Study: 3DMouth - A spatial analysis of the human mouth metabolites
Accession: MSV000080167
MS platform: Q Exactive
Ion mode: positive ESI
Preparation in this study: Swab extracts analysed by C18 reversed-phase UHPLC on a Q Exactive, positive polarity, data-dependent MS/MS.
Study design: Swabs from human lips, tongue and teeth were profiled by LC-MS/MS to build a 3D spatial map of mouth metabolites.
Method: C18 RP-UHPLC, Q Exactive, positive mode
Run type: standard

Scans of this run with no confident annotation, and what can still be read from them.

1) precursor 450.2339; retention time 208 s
+++ [above 33% of base peak]: m/z 155.070 [C8H11O3+] 433.207 [C20H33O10+]
++ [8-33%]: m/z 111.044 [C6H7O2+] 156.074 173.081 [C8H13O4+] 217.107 [C10H17O5+] 389.181 [C18H29O9+] 434.210
+ [below 8%]: m/z 83.050 [C5H7O+] 127.077 [C7H11O2+] 129.055 [C6H9O3+]
Annotation: Likely 1,4,7,14,17,20-hexaoxacyclohexacosane-8,13,21,26-tetrone, O=C1CCCCC(=O)OCCOCCOC(=O)CCCCC(=O)OCCOCCO1 (C20H32O10, [M+NH4]+).
Structure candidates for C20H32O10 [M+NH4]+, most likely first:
  1,4,7,14,17,20-hexaoxacyclohexacosane-8,13,21,26-tetrone, O=C1CCCCC(=O)OCCOCCOC(=O)CCCCC(=O)OCCOCCO1 74%
  other 26%

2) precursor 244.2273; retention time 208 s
+++ [above 33% of base peak]: m/z 198.222 [C13H28N+] 244.227 [precursor]
++ [8-33%]: m/z 114.092 [C6H12NO+] 128.143 [C8H18N+] 199.225
+ [below 8%]: m/z 83.086 [C6H11+] 158.117 [C8H16NO2+]
Annotation: Likely formula C14H29NO2 ([M+H]+, ion C14H30NO2+). A better scan would help confirm this.

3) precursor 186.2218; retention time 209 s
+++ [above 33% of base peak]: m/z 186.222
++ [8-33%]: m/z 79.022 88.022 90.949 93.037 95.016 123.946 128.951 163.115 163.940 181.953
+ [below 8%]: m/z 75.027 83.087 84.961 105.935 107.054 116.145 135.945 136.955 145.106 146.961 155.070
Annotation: By mass alone: 116.145 C7H18N+.

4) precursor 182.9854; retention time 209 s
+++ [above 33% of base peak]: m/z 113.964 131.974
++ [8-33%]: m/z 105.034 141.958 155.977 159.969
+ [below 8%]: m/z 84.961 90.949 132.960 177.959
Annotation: Likely inorganic or metal-containing ion.

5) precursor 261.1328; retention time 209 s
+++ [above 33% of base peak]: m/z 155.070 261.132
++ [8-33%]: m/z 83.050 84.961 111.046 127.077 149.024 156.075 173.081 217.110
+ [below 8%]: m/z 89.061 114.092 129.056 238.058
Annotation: Likely magnesium adduct ion: MgC12H19N3O2+.

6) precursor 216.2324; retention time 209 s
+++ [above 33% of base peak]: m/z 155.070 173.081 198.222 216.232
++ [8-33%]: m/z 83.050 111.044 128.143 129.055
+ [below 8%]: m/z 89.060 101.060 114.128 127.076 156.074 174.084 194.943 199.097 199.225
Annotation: Precursor loses H2O to 198.222. By mass alone: 128.143 C8H18N+, 114.128 C7H16N+.

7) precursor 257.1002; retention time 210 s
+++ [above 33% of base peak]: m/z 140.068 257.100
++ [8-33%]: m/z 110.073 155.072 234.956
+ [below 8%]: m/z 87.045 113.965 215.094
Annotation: The ion is C10H18NaO6+. Another ion of the same compound would help confirm this.

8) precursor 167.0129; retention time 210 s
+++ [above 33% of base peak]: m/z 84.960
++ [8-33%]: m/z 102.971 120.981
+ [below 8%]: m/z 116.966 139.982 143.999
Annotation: Likely inorganic or metal-containing ion.

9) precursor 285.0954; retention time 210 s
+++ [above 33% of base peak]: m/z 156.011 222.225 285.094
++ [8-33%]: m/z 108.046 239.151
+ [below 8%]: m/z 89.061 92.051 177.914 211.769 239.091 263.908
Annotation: Ion formula probably C11H18NaO7+. Another ion of the same compound would help confirm this.

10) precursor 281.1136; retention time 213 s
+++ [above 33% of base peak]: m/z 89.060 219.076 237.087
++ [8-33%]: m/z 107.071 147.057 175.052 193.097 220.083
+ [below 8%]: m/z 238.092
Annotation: Tentative formulas, best first: C13H17N2O5+ (84% of fragment height). The first would be C13H16N2O5 as [M+H]+. Under C13H17N2O5+: peaks explained: 237.087 C11H13N2O4+, 219.076 C11H11N2O3+, 193.097 C10H13N2O2+, 175.052 C9H7N2O2+, 147.057 C8H7N2O+, 107.071 C4H11O3+, 89.060 C4H9O2+.

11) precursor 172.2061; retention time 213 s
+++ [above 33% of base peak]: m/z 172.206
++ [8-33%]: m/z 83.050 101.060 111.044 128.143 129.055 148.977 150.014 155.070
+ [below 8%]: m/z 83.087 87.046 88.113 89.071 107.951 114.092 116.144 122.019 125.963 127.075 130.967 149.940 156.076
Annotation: Ion formula probably C11H26N+. This spectrum alone may not be enough to confirm it.

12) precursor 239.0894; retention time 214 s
+++ [above 33% of base peak]: m/z 89.060 [C4H9O2+] 239.089 [precursor]
++ [8-33%]: m/z 84.961 133.087 [C6H13O3+] 155.976 194.947 195.125 217.961
+ [below 8%]: m/z 95.087 [C7H11+] 109.102 [C8H13+] 119.086 [C9H11+] 123.082 [C8H11O+] 165.869 200.919
Annotation: Tentatively Lactone G (AA-DEG), O=C1CCCCC(=O)OCCOCCO1 (C10H16O5, [M+Na]+). Another ion of the same compound would help confirm this.

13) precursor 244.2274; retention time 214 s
+++ [above 33% of base peak]: m/z 114.092 [C6H12NO+] 198.222 [C13H28N+] 244.227 [precursor]
++ [8-33%]: m/z 128.143 [C8H18N+] 158.117 [C8H16NO2+] 199.225
+ [below 8%]: m/z 83.087 [C6H11+] 111.045 155.070
Annotation: Ion formula probably C14H30NO2+. A better scan would help confirm this.

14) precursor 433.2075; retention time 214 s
+++ [above 33% of base peak]: m/z 155.070 [C8H11O3+]
++ [8-33%]: m/z 111.044 [C6H7O2+] 156.074 173.081 [C8H13O4+] 217.107 [C10H17O5+] 433.207 [precursor]
+ [below 8%]: m/z 83.050 [C5H7O+] 127.075 [C7H11O2+] 129.055 [C6H9O3+] 389.180 [C18H29O9+]
Annotation: Tentatively 1,4,7,14,17,20-hexaoxacyclohexacosane-8,13,21,26-tetrone, O=C1CCCCC(=O)OCCOCCOC(=O)CCCCC(=O)OCCOCCO1 (C20H32O10, [M+H]+).
Structure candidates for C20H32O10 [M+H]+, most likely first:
  1,4,7,14,17,20-hexaoxacyclohexacosane-8,13,21,26-tetrone, O=C1CCCCC(=O)OCCOCCOC(=O)CCCCC(=O)OCCOCCO1 67%
  other 33%

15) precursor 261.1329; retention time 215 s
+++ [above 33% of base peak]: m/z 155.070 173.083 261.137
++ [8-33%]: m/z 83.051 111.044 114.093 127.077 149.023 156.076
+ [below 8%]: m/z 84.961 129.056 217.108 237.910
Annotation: Likely magnesium adduct ion: MgC12H19N3O2+.

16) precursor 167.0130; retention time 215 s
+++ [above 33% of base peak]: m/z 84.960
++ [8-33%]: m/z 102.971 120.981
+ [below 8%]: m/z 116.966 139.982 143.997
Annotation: Likely inorganic or metal-containing ion.

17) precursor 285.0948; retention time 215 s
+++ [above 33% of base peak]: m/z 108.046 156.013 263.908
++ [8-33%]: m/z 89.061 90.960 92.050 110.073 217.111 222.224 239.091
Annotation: Precursor loses CH2O2 to 239.091. By mass alone: 92.050 C6H6N+, 89.061 C4H9O2+. Possible markers: 89.061 (polyethylene glycol unit).

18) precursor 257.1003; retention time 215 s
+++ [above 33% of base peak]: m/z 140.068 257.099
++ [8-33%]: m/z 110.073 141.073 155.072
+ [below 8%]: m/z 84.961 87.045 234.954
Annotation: The ion is C10H18NaO6+. Another ion of the same compound would help confirm this.

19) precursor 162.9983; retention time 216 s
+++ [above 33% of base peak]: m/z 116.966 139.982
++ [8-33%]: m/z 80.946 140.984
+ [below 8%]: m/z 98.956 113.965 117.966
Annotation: Likely inorganic or metal-containing ion.

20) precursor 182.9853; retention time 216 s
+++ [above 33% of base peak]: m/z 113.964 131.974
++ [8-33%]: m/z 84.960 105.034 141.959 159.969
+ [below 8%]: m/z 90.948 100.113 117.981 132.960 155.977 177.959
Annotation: Likely inorganic or metal-containing ion.

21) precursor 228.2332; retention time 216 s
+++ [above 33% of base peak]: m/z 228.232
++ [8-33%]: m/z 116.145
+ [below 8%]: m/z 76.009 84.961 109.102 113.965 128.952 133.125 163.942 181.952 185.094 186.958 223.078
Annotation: Likely formula C14H29NO ([M+H]+, ion C14H30NO+).

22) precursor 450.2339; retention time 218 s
+++ [above 33% of base peak]: m/z 155.070 [C8H11O3+] 433.207 [C20H33O10+]
++ [8-33%]: m/z 111.044 [C6H7O2+] 156.076 173.081 [C8H13O4+] 217.107 [C10H17O5+] 389.179 434.210
+ [below 8%]: m/z 83.051 [C5H7O+]
Annotation: Likely 1,4,7,14,17,20-hexaoxacyclohexacosane-8,13,21,26-tetrone, O=C1CCCCC(=O)OCCOCCOC(=O)CCCCC(=O)OCCOCCO1 (C20H32O10, [M+NH4]+).
Structure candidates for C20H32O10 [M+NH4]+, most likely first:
  1,4,7,14,17,20-hexaoxacyclohexacosane-8,13,21,26-tetrone, O=C1CCCCC(=O)OCCOCCOC(=O)CCCCC(=O)OCCOCCO1 74%
  other 26%
